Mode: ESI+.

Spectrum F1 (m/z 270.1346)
83.0495 6 C5H7O+
93.0667 5
103.0539 7 C8H7+
110.0977 8
117.0568 8
121.0649 100 C8H9O+
122.0691 13
126.0667 9
131.0022 8
133.0693 7
136.0632 14
137.0621 5
153.0438 15
153.1298 5
164.9862 7
252.1238 88 C13H18NO4+ (H2O lost)
253.1264 23
270.1354 21 precursor
Annotation: Ion C13H20NO5+, likely [M+H]+ of C13H19NO5; structure open. This scan alone may not settle the call. Estimated probability 0.88. Retention time: 0.7 min.

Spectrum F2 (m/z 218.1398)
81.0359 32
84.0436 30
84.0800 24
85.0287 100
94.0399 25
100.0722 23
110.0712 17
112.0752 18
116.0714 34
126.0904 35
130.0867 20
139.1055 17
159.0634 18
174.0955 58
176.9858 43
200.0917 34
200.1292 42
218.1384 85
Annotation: The ion is C10H20NO4+. Retention time: 0.7 min.

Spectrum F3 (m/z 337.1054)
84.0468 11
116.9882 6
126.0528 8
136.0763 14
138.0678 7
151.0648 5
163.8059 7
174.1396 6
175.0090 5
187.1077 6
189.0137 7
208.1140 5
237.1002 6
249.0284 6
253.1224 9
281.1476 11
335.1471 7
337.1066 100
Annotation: The ion is C18H18NaO5+. This ion alone may not settle the call. Retention time: 0.7 min.

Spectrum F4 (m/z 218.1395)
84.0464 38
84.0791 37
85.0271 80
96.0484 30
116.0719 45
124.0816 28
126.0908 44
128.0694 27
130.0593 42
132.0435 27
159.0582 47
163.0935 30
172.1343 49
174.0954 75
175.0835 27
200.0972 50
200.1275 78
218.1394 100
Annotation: The ion is C10H20NO4+. Some main peaks are unassigned, so the spectrum may be mixed. Retention time: 0.7 min.

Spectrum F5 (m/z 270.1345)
91.0567 5
93.0679 13
121.0644 100 C8H9O+
122.0613 6
123.0752 4
126.0661 5
132.0704 8
136.0634 9
152.0586 7
153.0404 12
153.0569 8
155.0804 5
164.1409 4
182.0773 6
200.0828 5
252.1244 91 C13H18NO4+ (H2O lost)
253.1272 20
270.1328 10 precursor
Annotation: Ion C13H20NO5+, likely [M+H]+ of C13H19NO5; structure open. This scan alone may not settle the call. Estimated probability 0.88. Retention time: 0.7 min.

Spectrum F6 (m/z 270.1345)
81.0355 5
93.0695 6 C7H9+
103.0527 8
110.0343 7
111.1215 7
121.0648 83 C8H9O+
123.0731 5
126.0939 6
135.0341 7
136.0611 5 C4H10NO4+
138.1226 5
147.0432 5
149.0590 7
152.0556 12 C4H10NO5+
153.0411 16
252.1247 100 C13H18NO4+ (H2O lost)
253.1271 18
270.1362 25 precursor
Annotation: Ion C13H20NO5+, likely [M+H]+ of C13H19NO5; structure open. This scan alone may not settle the call. Estimated probability 0.88. Retention time: 0.7 min.

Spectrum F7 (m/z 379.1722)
84.0426 14
86.0563 12
97.0260 14
98.0606 14 C5H8NO+
110.0587 17
114.0529 26
116.0716 38 C5H10NO2+
128.0694 13
128.1052 12
281.1084 12
295.1295 100 C14H19N2O5+ (CH8O4 lost)
307.1345 13
325.1403 41 C15H21N2O6+ (3 H2O lost)
341.1694 13
343.1515 24 C15H23N2O7+ (2 H2O lost)
359.1878 13
361.1617 44 C15H25N2O8+ (H2O lost)
379.1741 35 precursor
Annotation: Best ion formula, uncertain: C15H27N2O9+. Estimated probability 0.79. Retention time: 0.7 min.
Ranked candidates for C15H26N2O9 [M+H]+: CC(=O)NC1C(O)CC(O)(C(=O)O)OC1C(NC(=O)CC(C)O)C(C)O (0.11); CC(=O)NC(C(C)O)C1OC(O)(C(=O)O)CC(O)C1NC(=O)CC(C)O (0.10); CC(=O)NC1C(O)CC(O)(C(=O)NCC(C)C=O)OC1C(O)C(O)CO (0.10); not listed (0.69)

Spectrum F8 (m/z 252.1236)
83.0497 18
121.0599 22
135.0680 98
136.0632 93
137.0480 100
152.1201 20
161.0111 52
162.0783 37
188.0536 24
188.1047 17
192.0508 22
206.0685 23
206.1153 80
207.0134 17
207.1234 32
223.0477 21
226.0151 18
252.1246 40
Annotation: The ion is C13H18NO4+. Retention time: 0.7 min.

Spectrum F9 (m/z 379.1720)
116.0711 36 C5H10NO2+
126.0534 5
138.0918 5 C8H12NO+
140.0727 11
152.0714 6 C8H10NO2+
184.0598 7
200.0911 6
217.1184 24 C9H17N2O4+
218.0956 7
251.1067 5
283.1319 9
295.1291 100 C14H19N2O5+ (CH8O4 lost)
296.1352 10
325.1422 16
343.1534 22
344.1589 10
361.1658 22
379.1768 28
Annotation: Ion C15H27N2O9+, likely [M+H]+ of C15H26N2O9; structure open. Estimated probability 0.79. Retention time: 0.7 min.
Ranked candidates for C15H26N2O9 [M+H]+: CC(O)C(NCC(=O)C(O)C(O)C(O)CO)C(=O)N1CCCC1C(=O)O (in silico) (0.15); not listed (0.85)

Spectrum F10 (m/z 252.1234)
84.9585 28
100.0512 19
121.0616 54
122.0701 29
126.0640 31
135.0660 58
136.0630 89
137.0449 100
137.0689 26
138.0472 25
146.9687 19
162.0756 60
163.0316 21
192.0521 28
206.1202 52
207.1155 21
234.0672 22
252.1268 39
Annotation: Best ion formula, uncertain: C13H18NO4+. Some main peaks are unassigned, so the spectrum may be mixed. Retention time: 0.8 min.

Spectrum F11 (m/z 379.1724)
97.0298 12
114.0536 8
116.0725 26
152.0703 14 C8H10NO2+
188.0982 8
201.0723 7 C4H13N2O7+
217.1196 10 C9H17N2O4+
218.1033 9 C9H16NO5+
241.1178 13 C11H17N2O4+
283.1309 17
295.1297 100 C14H19N2O5+ (CH8O4 lost)
296.1335 16
299.1317 9
325.1401 30 C15H21N2O6+ (3 H2O lost)
343.1501 31 C15H23N2O7+ (2 H2O lost)
361.1594 40
362.1653 9
379.1685 23 precursor
Annotation: Best ion formula, uncertain: C15H27N2O9+. Estimated probability 0.87. Retention time: 0.8 min.
Ranked candidates for C15H26N2O9 [M+H]+: CC(=O)NC1C(O)CC(O)(C(=O)NCC(C)C=O)OC1C(O)C(O)CO (0.15); CC(=O)NC(C(C)O)C1OC(O)(C(=O)O)CC(O)C1NC(=O)CC(C)O (0.12); CC(=O)NC1C(O)CC(O)(C(=O)O)OC1C(NC(=O)CC(C)O)C(C)O (0.06); CC(=O)NC1C(O)CC(O)(C(=O)O)OC1C(NC(=O)CCCO)C(C)O (0.04); not listed (0.63)

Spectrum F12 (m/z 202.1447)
85.0885 8
86.0963 7 C5H12N+
88.0779 8
97.9688 6
117.0519 6
117.1079 6
118.9439 6
123.0912 6
136.9516 7
138.1283 7 C9H16N+ (CH2O2 + H2O lost)
141.0973 5
141.9563 14
156.1387 100 C9H18NO+ (CH2O2 lost)
157.1430 21
159.9710 6
175.1205 7
186.0747 8
202.1428 27 precursor
Annotation: Ion C10H20NO3+, likely [M+H]+ of C10H19NO3; structure open. Class: Carboxylic acids and derivatives. Estimated probability 0.77. Retention time: 0.8 min.

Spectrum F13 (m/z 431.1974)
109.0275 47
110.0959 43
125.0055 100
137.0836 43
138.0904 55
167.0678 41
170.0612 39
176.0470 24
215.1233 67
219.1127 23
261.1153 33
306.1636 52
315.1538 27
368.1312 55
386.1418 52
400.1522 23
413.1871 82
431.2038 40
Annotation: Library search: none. No formula scored well. Neutral losses: H2O to 413.1871. Small ions: 110.0959 C7H12N+. Retention time: 0.8 min.

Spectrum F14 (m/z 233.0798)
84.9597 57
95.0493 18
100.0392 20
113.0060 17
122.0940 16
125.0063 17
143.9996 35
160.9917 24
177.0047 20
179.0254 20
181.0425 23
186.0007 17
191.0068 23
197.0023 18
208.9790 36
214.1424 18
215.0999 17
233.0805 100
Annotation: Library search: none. No formula scored well. Small ions: 100.0392 C4H6NO2+, 95.0493 C6H7O+. Retention time: 0.8 min.

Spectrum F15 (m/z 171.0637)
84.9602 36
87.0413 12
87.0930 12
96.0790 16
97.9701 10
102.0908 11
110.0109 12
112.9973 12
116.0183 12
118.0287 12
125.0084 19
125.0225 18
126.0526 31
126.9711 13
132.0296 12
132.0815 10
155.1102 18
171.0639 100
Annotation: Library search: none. No formula scored well. Neutral losses: C2H6O to 125.0225. Retention time: 0.8 min.

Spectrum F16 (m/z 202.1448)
84.0454 8 C4H6NO+
84.0808 13 C5H10N+
85.0887 7
86.0943 10
91.0631 6
98.9782 6
102.9685 6
125.0198 13
126.0991 6
136.9523 6
138.0532 6
152.1077 5 C9H14NO+ (CH6O2 lost)
155.0783 6
156.1387 100 C9H18NO+ (CH2O2 lost)
159.9701 19
185.0185 6
186.1146 7
202.1446 38 precursor
Annotation: Ion C10H20NO3+, likely [M+H]+ of C10H19NO3; structure open. Class: Carboxylic acids and derivatives. Estimated probability 0.74. Retention time: 0.8 min.

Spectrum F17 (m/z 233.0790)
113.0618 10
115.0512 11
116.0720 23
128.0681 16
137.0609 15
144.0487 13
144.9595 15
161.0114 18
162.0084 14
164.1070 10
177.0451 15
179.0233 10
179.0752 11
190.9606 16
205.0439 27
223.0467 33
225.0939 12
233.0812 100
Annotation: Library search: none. No formula scored well. Retention time: 0.8 min.

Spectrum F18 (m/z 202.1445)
82.0282 5 C4H4NO+
86.0958 9 C5H12N+
94.0425 7
98.0941 4
118.9448 5
123.0913 5
125.0251 11
136.9575 4
141.9543 8
142.1277 4
144.0647 4
154.8254 4
156.1383 100 C9H18NO+ (CH2O2 lost)
157.1501 9
167.0943 4
178.1326 4
186.1127 5 C9H16NO3+ (CH4 lost)
202.1431 24 precursor
Annotation: Ion C10H20NO3+, likely [M+H]+ of C10H19NO3; structure open. Class: Carboxylic acids and derivatives. Estimated probability 0.81. Retention time: 0.8 min.

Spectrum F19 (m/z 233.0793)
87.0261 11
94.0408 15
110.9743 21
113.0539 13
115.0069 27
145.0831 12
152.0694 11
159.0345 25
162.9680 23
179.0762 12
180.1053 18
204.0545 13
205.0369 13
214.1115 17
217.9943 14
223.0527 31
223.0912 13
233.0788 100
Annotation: The ion is C11H14NaO4+. This ion alone may not settle the call. Some main peaks are unassigned, so the spectrum may be mixed. Retention time: 0.8 min.

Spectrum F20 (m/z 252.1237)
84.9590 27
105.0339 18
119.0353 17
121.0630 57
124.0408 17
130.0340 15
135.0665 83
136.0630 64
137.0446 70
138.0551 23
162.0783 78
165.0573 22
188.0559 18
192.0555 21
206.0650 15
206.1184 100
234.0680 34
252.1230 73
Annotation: Best ion formula, uncertain: C13H18NO4+. Retention time: 0.8 min.

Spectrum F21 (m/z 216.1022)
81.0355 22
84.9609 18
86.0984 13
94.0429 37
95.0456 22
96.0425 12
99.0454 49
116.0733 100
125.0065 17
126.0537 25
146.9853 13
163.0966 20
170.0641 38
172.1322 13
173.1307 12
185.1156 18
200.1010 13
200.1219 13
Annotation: Best ion formula, uncertain: C13H14NO2+. This scan alone may not settle the call. Some main peaks are unassigned, so the spectrum may be mixed. Retention time: 0.8 min.

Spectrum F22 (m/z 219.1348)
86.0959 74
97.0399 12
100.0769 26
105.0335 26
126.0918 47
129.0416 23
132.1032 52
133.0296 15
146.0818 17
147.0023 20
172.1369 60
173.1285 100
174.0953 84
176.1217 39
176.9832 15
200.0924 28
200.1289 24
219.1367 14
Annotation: Ion C9H19N2O4+, likely [M+H]+ of C9H18N2O4; structure open. Retention time: 0.8 min.

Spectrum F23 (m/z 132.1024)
85.0642 33 C5H9O+ (CH5NO lost)
86.0729 4
86.0962 100 C5H12N+ (CH2O2 lost)
87.0290 6
103.0529 13
114.0942 4
132.1026 33 precursor
Annotation: Tentatively Leucine, CC(C)CC(N)C(=O)O or a related isomer (C6H13NO2, [M+H]+). Class: Carboxylic acids and derivatives. Estimated probability 0.57. Retention time: 0.9 min.
Ranked candidates for C6H13NO2 [M+H]+: Leucine, CC(C)CC(N)C(=O)O (0.29); Isoleucine, CCC(C)C(N)C(=O)O (0.05); not listed (0.66)

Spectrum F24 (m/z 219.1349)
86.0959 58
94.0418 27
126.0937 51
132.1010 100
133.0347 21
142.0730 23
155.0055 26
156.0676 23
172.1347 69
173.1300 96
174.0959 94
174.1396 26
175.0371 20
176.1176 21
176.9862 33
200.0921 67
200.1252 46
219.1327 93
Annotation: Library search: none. No formula scored well. Neutral losses: CH2O2 to 173.1300. Small ions: 86.0959 C5H12N+. Often a marker: 86.0959 (leucine or isoleucine immonium); isomers are possible. Retention time: 0.9 min.

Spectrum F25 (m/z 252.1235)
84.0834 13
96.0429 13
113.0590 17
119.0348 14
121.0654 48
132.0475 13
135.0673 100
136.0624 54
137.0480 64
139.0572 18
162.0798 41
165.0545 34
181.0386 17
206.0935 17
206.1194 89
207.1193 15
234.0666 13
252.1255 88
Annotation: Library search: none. No formula scored well. Small ions: 121.0654 C8H9O+. Retention time: 0.9 min.

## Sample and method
Organism: Homo sapiens
MS platform: maXis
Clinical group: rotavirus vaccine responder
Extract: ethanol extraction
Recent antibiotic use: Never
Material: stool
Dataset: CMI - UVA Fecal Metabolomics 10.11.2018
Repository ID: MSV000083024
